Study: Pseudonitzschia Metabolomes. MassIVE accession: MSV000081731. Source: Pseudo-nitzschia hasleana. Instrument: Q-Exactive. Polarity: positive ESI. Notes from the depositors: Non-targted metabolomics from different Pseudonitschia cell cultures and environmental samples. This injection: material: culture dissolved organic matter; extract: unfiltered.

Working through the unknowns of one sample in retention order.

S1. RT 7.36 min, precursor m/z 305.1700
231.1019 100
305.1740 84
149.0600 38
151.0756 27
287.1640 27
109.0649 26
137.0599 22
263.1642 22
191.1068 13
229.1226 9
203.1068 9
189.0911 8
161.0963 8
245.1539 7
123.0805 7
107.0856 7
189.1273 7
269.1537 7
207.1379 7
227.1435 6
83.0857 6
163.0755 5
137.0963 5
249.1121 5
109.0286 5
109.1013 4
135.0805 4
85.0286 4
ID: Small ions: 123.0805 C8H11O+, 109.0649 C7H9O+, 107.0856 C8H11+, 83.0857 C6H11+.

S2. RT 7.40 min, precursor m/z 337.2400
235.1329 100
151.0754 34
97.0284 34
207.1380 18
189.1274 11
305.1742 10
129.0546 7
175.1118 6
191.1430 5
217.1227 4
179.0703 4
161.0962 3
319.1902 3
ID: Tentative composition C20H33O4+. Confidence 0.79.
Peak assignments: 97.0284 = C5H5O2+; 129.0546 = C6H9O3+; 151.0754 = C9H11O2+; 175.1118 = C12H15O+; 189.1274 = C13H17O+; 191.1430 = C13H19O+; 207.1380 = C13H19O2+; 235.1329 = C14H19O3+

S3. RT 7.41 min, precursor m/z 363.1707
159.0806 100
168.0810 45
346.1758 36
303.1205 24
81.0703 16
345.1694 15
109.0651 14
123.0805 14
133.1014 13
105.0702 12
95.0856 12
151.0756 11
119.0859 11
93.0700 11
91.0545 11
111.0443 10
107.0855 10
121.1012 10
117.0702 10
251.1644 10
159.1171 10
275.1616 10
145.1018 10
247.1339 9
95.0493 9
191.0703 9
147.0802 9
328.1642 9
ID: Small ions: 159.1171 C12H15+, 145.1018 C11H13+, 133.1014 C10H13+, 123.0805 C8H11O+, 121.1012 C9H13+, 119.0859 C9H11+, 117.0702 C9H9+, 111.0443 C6H7O2+, 109.0651 C7H9O+, 107.0855 C8H11+, 105.0702 C8H9+, 95.0856 C7H11+, 95.0493 C6H7O+, 93.0700 C7H9+, 91.0545 C7H7+, 81.0703 C6H9+.

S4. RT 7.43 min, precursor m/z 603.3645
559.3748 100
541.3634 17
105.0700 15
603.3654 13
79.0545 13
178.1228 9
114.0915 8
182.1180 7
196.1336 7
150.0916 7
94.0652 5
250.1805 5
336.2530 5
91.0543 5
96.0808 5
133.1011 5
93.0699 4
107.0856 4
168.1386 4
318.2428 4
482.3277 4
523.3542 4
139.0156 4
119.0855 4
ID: Tentative composition C33H51N2O8+. This ion alone may not settle the call. Confidence 0.69.
Peak assignments: 79.0545 = C6H7+; 91.0543 = C7H7+; 93.0699 = C7H9+; 94.0652 = C6H8N+; 96.0808 = C6H10N+; 105.0700 = C8H9+; 114.0915 = C6H12NO+; 133.1011 = C10H13+; 150.0916 = C9H12NO+; 178.1228 = C11H16NO+; 182.1180 = C10H16NO2+; 196.1336 = C11H18NO2+; 250.1805 = C15H24NO2+; 336.2530 = C20H34NO3+; 541.3634 = C32H49N2O5+; 559.3748 = C32H51N2O6+; 603.3654 = C33H51N2O8+ precursor

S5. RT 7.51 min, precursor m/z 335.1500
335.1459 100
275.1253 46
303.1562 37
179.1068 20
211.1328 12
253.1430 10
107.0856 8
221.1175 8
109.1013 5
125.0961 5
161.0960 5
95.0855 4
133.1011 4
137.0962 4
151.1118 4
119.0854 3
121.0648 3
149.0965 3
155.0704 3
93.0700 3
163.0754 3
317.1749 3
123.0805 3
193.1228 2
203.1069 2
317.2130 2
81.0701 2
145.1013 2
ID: Small ions: 155.0704 C8H11O3+, 151.1118 C10H15O+, 149.0965 C10H13O+, 145.1013 C11H13+, 137.0962 C9H13O+, 133.1011 C10H13+, 125.0961 C8H13O+, 123.0805 C8H11O+, 121.0648 C8H9O+, 119.0854 C9H11+, 109.1013 C8H13+, 107.0856 C8H11+, 95.0855 C7H11+, 93.0700 C7H9+, 81.0701 C6H9+.

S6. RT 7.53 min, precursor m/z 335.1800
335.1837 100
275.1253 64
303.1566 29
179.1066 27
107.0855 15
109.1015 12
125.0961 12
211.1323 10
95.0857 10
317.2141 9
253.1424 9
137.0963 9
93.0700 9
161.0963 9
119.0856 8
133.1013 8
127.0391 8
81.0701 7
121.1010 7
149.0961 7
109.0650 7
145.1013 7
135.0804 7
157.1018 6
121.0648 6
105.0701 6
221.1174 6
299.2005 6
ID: Tentative composition C17H28NaO5+. Confidence 0.70.
Peak assignments: 81.0701 = C6H9+; 93.0700 = C7H9+; 95.0857 = C7H11+; 105.0701 = C8H9+; 107.0855 = C8H11+; 109.0650 = C7H9O+; 109.1015 = C8H13+; 119.0856 = C9H11+; 121.0648 = C8H9O+; 121.1010 = C9H13+; 125.0961 = C8H13O+; 127.0391 = C6H7O3+; 133.1013 = C10H13+; 135.0804 = C9H11O+; 137.0963 = C9H13O+; 145.1013 = C11H13+; 149.0961 = C10H13O+; 157.1018 = C12H13+; 161.0963 = C11H13O+; 179.1066 = C11H15O2+; 211.1323 = C12H19O3+; 221.1174 = C13H17O3+; 253.1424 = C12H22NaO4+; 275.1253 = C14H20NaO4+; 303.1566 = C16H24NaO4+; 335.1837 = C17H28NaO5+ precursor

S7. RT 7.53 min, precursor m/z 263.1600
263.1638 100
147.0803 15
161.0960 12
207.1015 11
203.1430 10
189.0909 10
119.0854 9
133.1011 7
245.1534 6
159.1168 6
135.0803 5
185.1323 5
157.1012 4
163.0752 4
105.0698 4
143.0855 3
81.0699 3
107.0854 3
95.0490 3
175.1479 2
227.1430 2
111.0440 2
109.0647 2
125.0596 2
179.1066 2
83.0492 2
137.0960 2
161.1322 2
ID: Small ions: 137.0960 C9H13O+, 125.0596 C7H9O2+, 111.0440 C6H7O2+, 109.0647 C7H9O+, 107.0854 C8H11+, 95.0490 C6H7O+, 83.0492 C5H7O+, 81.0699 C6H9+.

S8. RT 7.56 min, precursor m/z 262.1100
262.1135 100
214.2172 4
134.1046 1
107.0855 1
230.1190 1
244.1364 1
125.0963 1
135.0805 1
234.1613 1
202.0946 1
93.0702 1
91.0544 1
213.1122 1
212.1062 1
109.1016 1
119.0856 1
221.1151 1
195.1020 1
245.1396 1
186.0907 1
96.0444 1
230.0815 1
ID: Small ions: 125.0963 C8H13O+, 119.0856 C9H11+, 109.1016 C8H13+, 107.0855 C8H11+, 96.0444 C5H6NO+, 93.0702 C7H9+, 91.0544 C7H7+.

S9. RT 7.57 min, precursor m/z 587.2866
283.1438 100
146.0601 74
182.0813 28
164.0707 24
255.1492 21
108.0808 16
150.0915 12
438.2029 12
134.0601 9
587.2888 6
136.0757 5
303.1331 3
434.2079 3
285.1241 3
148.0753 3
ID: Ion C33H39N4O6+, likely [M+H]+ of C33H38N4O6; structure open. Likely class: Tetrapyrroles and derivatives. Confidence 0.87.
Ranked candidates for C33H38N4O6 [M+H]+: C=CC1=C(C)C(Cc2[nH]c(C3CC(=O)c4c3[nH]c(Cc3[nH]c(C=O)c(C)c3CCO)c4C)c(CCC(=O)O)c2C)NC1=O, p=0.12; other, p=0.88
Peak assignments: 108.0808 = C7H10N+; 134.0601 = C8H8NO+; 136.0757 = C8H10NO+; 146.0601 = C9H8NO+; 150.0915 = C9H12NO+; 164.0707 = C9H10NO2+; 182.0813 = C9H12NO3+; 255.1492 = C16H19N2O+; 283.1438 = C17H19N2O2+; 438.2029 = C24H28N3O5+; 587.2888 = C33H39N4O6+ precursor

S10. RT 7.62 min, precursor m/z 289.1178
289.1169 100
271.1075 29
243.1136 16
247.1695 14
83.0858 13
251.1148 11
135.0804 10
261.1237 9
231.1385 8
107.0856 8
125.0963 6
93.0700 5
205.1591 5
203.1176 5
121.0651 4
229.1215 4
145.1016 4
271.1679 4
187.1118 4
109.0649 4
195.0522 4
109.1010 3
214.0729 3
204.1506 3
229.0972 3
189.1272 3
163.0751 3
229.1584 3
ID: Ion C15H17N2O4+, likely [M+H]+ of C15H16N2O4; structure open. Confidence 0.78.
Ranked candidates for C15H16N2O4 [M+H]+: Apaziquone, Cn1c(C=CCO)c(CO)c2c1C(=O)C=C(N1CC1)C2=O, p=0.47; C=C1C2=C(C(=O)C(C)=C(OC)C2=O)N2CC3C(N3C)C12O, p=0.06; other, p=0.47
Peak assignments: 83.0858 = C6H11+; 93.0700 = C7H9+; 107.0856 = C8H11+; 109.0649 = C7H9O+; 109.1010 = C8H13+; 121.0651 = C8H9O+; 125.0963 = C8H13O+; 135.0804 = C9H11O+; 145.1016 = C11H13+; 163.0751 = C10H11O2+; 187.1118 = C13H15O+; 189.1272 = C13H17O+; 195.0522 = C9H9NO4+•; 203.1176 = C12H15N2O+; 214.0729 = C12H10N2O2+•; 229.0972 = C13H13N2O2+; 243.1136 = C14H15N2O2+; 261.1237 = C14H17N2O3+; 271.1075 = C15H15N2O3+; 289.1169 = C15H17N2O4+ precursor

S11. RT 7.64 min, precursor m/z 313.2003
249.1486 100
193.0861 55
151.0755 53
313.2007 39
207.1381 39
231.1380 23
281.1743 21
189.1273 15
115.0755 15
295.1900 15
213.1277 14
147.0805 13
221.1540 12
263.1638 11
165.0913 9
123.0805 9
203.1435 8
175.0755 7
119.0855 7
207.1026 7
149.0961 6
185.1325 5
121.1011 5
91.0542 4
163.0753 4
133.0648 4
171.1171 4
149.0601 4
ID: Ion C17H29O5+, likely [M+H]+ of C17H28O5; structure open. Confidence 0.83.
Ranked candidates for C17H28O5 [M+H]+: Arteether, CCOC1OC2OC3(C)CCC4C(C)CCC(C1C)C24OO3, p=0.11; methyl 9-(2-methoxy-3,4-dimethyl-5-oxofuran-2-yl)nonanoate, COC(=O)CCCCCCCCC1(OC)OC(=O)C(C)=C1C, p=0.10; other, p=0.79
Peak assignments: 91.0542 = C7H7+; 115.0755 = C6H11O2+; 119.0855 = C9H11+; 121.1011 = C9H13+; 123.0805 = C8H11O+; 133.0648 = C9H9O+; 147.0805 = C10H11O+; 149.0961 = C10H13O+; 151.0755 = C9H11O2+; 163.0753 = C10H11O2+; 165.0913 = C10H13O2+; 185.1325 = C14H17+; 203.1435 = C14H19O+; 207.1381 = C13H19O2+; 213.1277 = C15H17O+; 221.1540 = C14H21O2+; 231.1380 = C15H19O2+; 249.1486 = C15H21O3+; 263.1638 = C16H23O3+; 281.1743 = C16H25O4+; 295.1900 = C17H27O4+; 313.2007 = C17H29O5+ precursor

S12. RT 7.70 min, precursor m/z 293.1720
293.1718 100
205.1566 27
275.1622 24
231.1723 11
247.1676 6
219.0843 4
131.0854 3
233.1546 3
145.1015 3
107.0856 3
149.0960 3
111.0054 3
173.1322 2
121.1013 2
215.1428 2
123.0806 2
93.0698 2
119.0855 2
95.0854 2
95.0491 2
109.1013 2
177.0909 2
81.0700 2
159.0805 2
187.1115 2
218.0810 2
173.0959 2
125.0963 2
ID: Ion C15H26NaO4+, likely [M+Na]+ of C15H26O4; structure open. Confidence 0.78.
Peak assignments: 81.0700 = C6H9+; 93.0698 = C7H9+; 95.0491 = C6H7O+; 95.0854 = C7H11+; 107.0856 = C8H11+; 109.1013 = C8H13+; 111.0054 = C3H4NaO3+; 119.0855 = C9H11+; 121.1013 = C9H13+; 123.0806 = C8H11O+; 125.0963 = C8H13O+; 131.0854 = C10H11+; 145.1015 = C11H13+; 149.0960 = C10H13O+; 159.0805 = C11H11O+; 173.0959 = C12H13O+; 173.1322 = C13H17+; 187.1115 = C13H15O+; 205.1566 = C12H22NaO+; 215.1428 = C15H19O+; 231.1723 = C14H24NaO+; 233.1546 = C15H21O2+; 247.1676 = C14H24NaO2+; 275.1622 = C15H24NaO3+; 293.1718 = C15H26NaO4+ precursor

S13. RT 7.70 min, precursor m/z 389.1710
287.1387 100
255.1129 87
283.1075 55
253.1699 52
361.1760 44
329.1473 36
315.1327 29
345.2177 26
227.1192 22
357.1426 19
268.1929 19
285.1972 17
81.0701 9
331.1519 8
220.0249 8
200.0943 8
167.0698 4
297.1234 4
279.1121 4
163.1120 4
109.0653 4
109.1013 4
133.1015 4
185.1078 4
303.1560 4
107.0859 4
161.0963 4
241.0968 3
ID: [M+H]+ of C20H24N2O6; a weak lead is COC(=O)CCc1c(-c2[nH]c(C=O)c(C)c2CCC(=O)OC)[nH]c(C=O)c1C or something close to it. Confidence 0.50.
Ranked candidates for C20H24N2O6 [M+H]+: COC(=O)CCc1c(-c2[nH]c(C=O)c(C)c2CCC(=O)OC)[nH]c(C=O)c1C, p=0.10; COC(=O)CCc1c(C=O)[nH]c(-c2[nH]c(C=O)c(CCC(=O)OC)c2C)c1C, p=0.09; other, p=0.81
Peak assignments: 81.0701 = C6H9+; 109.0653 = C7H9O+; 109.1013 = C8H13+; 133.1015 = C10H13+; 163.1120 = C11H15O+; 167.0698 = C9H11O3+; 220.0249 = C10H6NO5+; 253.1699 = C17H21N2+; 255.1129 = C15H15N2O2+; 279.1121 = C17H15N2O2+; 283.1075 = C16H15N2O3+; 287.1387 = C16H19N2O3+; 297.1234 = C17H17N2O3+; 361.1760 = C19H25N2O5+

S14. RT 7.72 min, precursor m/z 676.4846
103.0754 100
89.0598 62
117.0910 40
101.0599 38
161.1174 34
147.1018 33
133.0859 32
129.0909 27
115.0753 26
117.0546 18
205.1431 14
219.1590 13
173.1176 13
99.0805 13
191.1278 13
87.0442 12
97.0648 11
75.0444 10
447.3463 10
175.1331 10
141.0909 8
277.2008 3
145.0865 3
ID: Ion C32H70NO13+, likely [M+NH4]+ of C32H66O13; structure open. Confidence 0.82.
Peak assignments: 75.0444 = C3H7O2+; 87.0442 = C4H7O2+; 89.0598 = C4H9O2+; 97.0648 = C6H9O+; 99.0805 = C6H11O+; 101.0599 = C5H9O2+; 103.0754 = C5H11O2+; 115.0753 = C6H11O2+; 117.0546 = C5H9O3+; 117.0910 = C6H13O2+; 129.0909 = C7H13O2+; 133.0859 = C6H13O3+; 141.0909 = C8H13O2+; 147.1018 = C7H15O3+; 161.1174 = C8H17O3+; 173.1176 = C9H17O3+; 175.1331 = C9H19O3+; 191.1278 = C9H19O4+; 205.1431 = C10H21O4+; 219.1590 = C11H23O4+

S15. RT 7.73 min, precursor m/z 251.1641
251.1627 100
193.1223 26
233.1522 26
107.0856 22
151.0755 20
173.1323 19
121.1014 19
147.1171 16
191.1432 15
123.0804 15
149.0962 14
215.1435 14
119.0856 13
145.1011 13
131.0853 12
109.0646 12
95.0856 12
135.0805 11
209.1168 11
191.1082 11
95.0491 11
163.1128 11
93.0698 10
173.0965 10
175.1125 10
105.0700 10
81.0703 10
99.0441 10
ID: Precursor loses 2 H2O to 215.1435, C3H6 to 209.1168, C2H4O2 to 191.1432. Small ions: 173.1323 C13H17+, 149.0962 C10H13O+, 147.1171 C11H15+, 145.1011 C11H13+, 135.0805 C9H11O+, 131.0853 C10H11+, 123.0804 C8H11O+, 121.1014 C9H13+, 119.0856 C9H11+, 107.0856 C8H11+, 105.0700 C8H9+, 99.0441 C5H7O2+, 95.0856 C7H11+, 95.0491 C6H7O+, 93.0698 C7H9+, 81.0703 C6H9+.

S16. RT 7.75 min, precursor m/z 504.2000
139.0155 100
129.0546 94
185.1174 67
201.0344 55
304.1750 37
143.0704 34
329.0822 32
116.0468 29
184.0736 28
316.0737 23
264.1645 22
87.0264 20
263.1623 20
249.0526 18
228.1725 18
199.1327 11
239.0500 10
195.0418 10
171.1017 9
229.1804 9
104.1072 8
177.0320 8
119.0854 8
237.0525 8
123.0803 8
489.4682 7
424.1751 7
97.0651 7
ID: Small ions: 171.1017 C9H15O3+, 143.0704 C7H11O3+, 129.0546 C6H9O3+, 119.0854 C9H11+, 104.1072 C5H14NO+, 97.0651 C6H9O+.

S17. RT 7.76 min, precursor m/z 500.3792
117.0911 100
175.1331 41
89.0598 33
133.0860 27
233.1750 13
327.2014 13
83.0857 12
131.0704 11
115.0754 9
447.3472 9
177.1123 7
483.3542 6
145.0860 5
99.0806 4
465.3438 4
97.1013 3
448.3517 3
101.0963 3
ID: [M+NH4]+ of C24H50O9; probably PPG (8), CC(O)COC(C)COC(C)COC(C)COC(C)COC(C)COC(C)COC(C)CO or a near isomer. Likely class: Organooxygen compounds. Confidence 0.79.
Ranked candidates for C24H50O9 [M+NH4]+: PPG (8), CC(O)COC(C)COC(C)COC(C)COC(C)COC(C)COC(C)COC(C)CO, p=0.46; CC(O)COC(C)COC(C)COC(C)COCC(C)OCC(C)OCC(C)OCC(C)O, p=0.11; OCCCOCCCOCCCOCCCOCCCOCCCOCCCOCCCO, p=0.07; other, p=0.36
Peak assignments: 83.0857 = C6H11+; 89.0598 = C4H9O2+; 99.0806 = C6H11O+; 115.0754 = C6H11O2+; 117.0911 = C6H13O2+; 131.0704 = C6H11O3+; 133.0860 = C6H13O3+; 145.0860 = C7H13O3+; 175.1331 = C9H19O3+; 177.1123 = C8H17O4+; 233.1750 = C12H25O4+; 327.2014 = C14H31O8+; 483.3542 = C24H51O9+

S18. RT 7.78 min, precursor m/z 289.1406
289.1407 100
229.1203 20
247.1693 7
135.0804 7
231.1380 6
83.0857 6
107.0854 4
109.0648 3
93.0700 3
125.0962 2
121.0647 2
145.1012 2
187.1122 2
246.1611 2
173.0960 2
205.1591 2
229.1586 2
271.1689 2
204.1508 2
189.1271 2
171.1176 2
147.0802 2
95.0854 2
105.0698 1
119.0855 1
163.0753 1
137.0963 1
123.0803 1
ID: Tentative composition C15H22NaO4+. This ion alone may not settle the call. Confidence 0.79.
Peak assignments: 83.0857 = C6H11+; 93.0700 = C7H9+; 95.0854 = C7H11+; 105.0698 = C8H9+; 107.0854 = C8H11+; 109.0648 = C7H9O+; 119.0855 = C9H11+; 121.0647 = C8H9O+; 123.0803 = C8H11O+; 125.0962 = C8H13O+; 135.0804 = C9H11O+; 137.0963 = C9H13O+; 145.1012 = C11H13+; 147.0802 = C10H11O+; 163.0753 = C10H11O2+; 171.1176 = C13H15+; 173.0960 = C12H13O+; 187.1122 = C13H15O+; 189.1271 = C13H17O+; 205.1591 = C14H21O+; 229.1203 = C13H18NaO2+; 231.1380 = C15H19O2+; 289.1407 = C15H22NaO4+ precursor

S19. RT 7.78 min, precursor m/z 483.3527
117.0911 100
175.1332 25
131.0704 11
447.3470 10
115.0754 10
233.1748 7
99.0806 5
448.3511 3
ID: [M+H]+ of C24H50O9; best candidate, uncertain: PPG (8), CC(O)COC(C)COC(C)COC(C)COC(C)COC(C)COC(C)COC(C)CO. Likely class: Organooxygen compounds. Confidence 0.60.
Ranked candidates for C24H50O9 [M+H]+: PPG (8), CC(O)COC(C)COC(C)COC(C)COC(C)COC(C)COC(C)COC(C)CO, p=0.60; CC(O)COC(C)COC(C)COC(C)COCC(C)OCC(C)OCC(C)OCC(C)O, p=0.06; OCCCOCCCOCCCOCCCOCCCOCCCOCCCOCCCO, p=0.06; other, p=0.28
Peak assignments: 99.0806 = C6H11O+; 115.0754 = C6H11O2+; 117.0911 = C6H13O2+; 131.0704 = C6H11O3+; 175.1332 = C9H19O3+; 233.1748 = C12H25O4+
